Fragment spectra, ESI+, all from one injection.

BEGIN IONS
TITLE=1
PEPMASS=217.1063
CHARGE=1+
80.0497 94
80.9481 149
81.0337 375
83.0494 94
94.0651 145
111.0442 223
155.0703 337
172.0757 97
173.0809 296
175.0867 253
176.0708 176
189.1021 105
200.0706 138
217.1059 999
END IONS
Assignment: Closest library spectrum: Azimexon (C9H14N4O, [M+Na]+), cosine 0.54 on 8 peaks; too weak to name it. No confident formula. Small ions: 173.0809 C8H13O4+, 155.0703 C8H11O3+, 111.0442 C6H7O2+, 94.0651 C6H8N+, 83.0494 C5H7O+, 81.0337 C5H5O+, 80.0497 C5H6N+. Retention time: 31 s.

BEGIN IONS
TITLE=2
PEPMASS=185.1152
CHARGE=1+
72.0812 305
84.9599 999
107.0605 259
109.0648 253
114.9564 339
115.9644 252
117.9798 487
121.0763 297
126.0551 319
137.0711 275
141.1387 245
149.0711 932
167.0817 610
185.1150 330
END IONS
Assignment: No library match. No confident formula. Small ions: 126.0551 C6H8NO2+, 109.0648 C7H9O+. Retention time: 161 s.

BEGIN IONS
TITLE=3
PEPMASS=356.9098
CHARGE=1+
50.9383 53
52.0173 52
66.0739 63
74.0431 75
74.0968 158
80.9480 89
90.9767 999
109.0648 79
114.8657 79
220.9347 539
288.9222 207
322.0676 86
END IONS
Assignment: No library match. No confident formula. Small ions: 109.0648 C7H9O+, 74.0968 C4H12N+. Retention time: 226 s.

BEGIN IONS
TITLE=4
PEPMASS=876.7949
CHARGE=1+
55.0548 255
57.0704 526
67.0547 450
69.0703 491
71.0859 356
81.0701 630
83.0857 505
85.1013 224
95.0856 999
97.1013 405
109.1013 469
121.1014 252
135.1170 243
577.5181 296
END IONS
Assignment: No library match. No confident formula. Small ions: 135.1170 C10H15+, 121.1014 C9H13+, 109.1013 C8H13+, 97.1013 C7H13+, 95.0856 C7H11+, 85.1013 C6H13+, 83.0857 C6H11+, 81.0701 C6H9+, 71.0859 C5H11+, 69.0703 C5H9+, 67.0547 C5H7+, 57.0704 C4H9+, 55.0548 C4H7+. Retention time: 402 s.

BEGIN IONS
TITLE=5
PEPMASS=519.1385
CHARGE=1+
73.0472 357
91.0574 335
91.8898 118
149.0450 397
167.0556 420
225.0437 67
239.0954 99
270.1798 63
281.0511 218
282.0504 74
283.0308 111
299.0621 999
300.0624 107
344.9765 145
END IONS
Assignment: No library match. No confident formula. Small ions: 149.0450 C5H9O5+. Retention time: 404 s.

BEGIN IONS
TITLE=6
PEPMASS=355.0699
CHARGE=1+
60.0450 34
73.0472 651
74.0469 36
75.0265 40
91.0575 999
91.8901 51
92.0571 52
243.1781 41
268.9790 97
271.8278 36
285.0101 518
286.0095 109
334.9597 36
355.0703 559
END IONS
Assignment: Likely siloxane background ion. Retention time: 406 s.

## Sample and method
MS platform: Q Exactive
Run type: blank
Method: solvent blank
Accession: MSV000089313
